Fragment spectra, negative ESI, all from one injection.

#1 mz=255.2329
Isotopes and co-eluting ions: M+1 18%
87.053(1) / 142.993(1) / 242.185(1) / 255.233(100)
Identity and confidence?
Best ion formula, uncertain: C16H31O2-. A better scan would help confirm this. RT = 446 s Energy setting: 40.

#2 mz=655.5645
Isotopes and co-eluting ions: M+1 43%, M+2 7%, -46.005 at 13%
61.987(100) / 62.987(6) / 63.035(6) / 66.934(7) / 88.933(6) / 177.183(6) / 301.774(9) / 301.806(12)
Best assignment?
Likely inorganic or metal-containing ion. RT = 446 s Energy setting: 40.

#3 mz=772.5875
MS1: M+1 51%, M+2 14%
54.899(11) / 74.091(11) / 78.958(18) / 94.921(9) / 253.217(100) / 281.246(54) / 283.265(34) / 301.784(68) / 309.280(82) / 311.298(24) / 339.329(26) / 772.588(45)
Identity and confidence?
C43H83NO8P-; most likely C43H84NO8P as [M-H]-. No structure assigned. Likely class: Glycerophospholipids. A better scan would help confirm this. RT = 447 s Energy setting: 40.
Peak formulas, by exact mass: m/z 253.217 C16H29O2-; m/z 283.265 C18H35O2-; m/z 309.280 C20H37O2-; m/z 772.588 C43H83NO8P- (precursor)

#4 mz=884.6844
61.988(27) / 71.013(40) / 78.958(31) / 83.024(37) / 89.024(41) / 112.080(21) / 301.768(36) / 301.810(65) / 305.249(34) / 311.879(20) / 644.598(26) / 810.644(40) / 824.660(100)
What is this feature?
Best ion formula, uncertain: C50H94NO11-. RT = 447 s Energy setting: 40.
Peak formulas, by exact mass: m/z 89.024 C3H5O3-; m/z 305.249 C20H33O2-; m/z 644.598 C42H78NO3-; m/z 810.644 C47H88NO9- loss of C3H6O2; m/z 824.660 C48H90NO9- loss of C2H4O2

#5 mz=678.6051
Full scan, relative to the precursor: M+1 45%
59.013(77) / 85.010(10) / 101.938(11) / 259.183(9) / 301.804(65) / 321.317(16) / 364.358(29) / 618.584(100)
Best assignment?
Best ion formula, uncertain: C42H80NO5-. A better scan would help confirm this. RT = 447 s Energy setting: 40.

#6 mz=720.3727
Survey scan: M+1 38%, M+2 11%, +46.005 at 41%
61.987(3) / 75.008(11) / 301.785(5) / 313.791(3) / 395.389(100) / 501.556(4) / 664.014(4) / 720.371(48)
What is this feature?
Ranked ion formulas (unconfirmed): C36H54N3O12- (score 0.18, explains 51%). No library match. RT = 447 s Energy setting: 40.

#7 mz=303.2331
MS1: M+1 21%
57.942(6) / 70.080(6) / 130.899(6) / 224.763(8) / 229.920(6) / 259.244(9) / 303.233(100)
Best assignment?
The ion is C20H31O2-. A better scan would help confirm this. RT = 448 s Energy setting: 40.

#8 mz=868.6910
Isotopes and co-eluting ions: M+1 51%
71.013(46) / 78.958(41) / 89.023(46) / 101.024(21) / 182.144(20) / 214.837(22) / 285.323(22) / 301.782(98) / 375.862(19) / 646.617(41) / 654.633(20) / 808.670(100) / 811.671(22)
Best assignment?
The ion is C50H94NO10-. RT = 448 s Energy setting: 40.

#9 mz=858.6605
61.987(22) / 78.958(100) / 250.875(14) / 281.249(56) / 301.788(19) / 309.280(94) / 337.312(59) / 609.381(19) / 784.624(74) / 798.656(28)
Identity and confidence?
The ion is C48H93NO9P-. RT = 448 s Energy setting: 40.

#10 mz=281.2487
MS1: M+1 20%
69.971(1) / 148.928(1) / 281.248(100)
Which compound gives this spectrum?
Best ion formula, uncertain: C18H33O2-. A better scan would help confirm this. RT = 448 s Energy setting: 40.

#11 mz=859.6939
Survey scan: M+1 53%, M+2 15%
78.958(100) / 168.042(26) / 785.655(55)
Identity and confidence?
The ion is C48H96N2O8P-. RT = 449 s Energy setting: 40.

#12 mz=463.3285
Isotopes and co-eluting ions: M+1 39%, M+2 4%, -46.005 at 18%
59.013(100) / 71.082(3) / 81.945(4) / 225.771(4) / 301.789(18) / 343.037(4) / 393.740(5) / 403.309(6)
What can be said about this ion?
Best ion formula, uncertain: C24H47O8-. A better scan would help confirm this. RT = 450 s Energy setting: 40.

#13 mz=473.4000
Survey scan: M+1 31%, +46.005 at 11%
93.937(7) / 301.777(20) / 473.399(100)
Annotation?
Best ion formula, uncertain: C31H53O3-. A better scan would help confirm this. RT = 450 s Energy setting: 40.

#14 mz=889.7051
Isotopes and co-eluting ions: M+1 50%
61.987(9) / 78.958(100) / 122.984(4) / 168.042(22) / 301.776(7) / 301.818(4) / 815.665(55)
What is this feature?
The ion is C49H98N2O9P-. RT = 451 s Energy setting: 40.

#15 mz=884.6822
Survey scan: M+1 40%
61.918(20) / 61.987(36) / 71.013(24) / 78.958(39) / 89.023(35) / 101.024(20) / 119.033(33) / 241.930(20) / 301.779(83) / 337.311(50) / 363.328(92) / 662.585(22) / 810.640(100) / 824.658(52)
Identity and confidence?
Best ion formula, uncertain: C50H94NO11-. A better scan would help confirm this. RT = 451 s Energy setting: 40.

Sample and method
Organism: Homo sapiens; Rickettsia parkeri
Instrument: Thermo Q Exactive HF hybrid Orbitrap
Time: 4 days
Strain: A549
Treatment: Rickettsia parkeri infection
Material: A549 cells
Project: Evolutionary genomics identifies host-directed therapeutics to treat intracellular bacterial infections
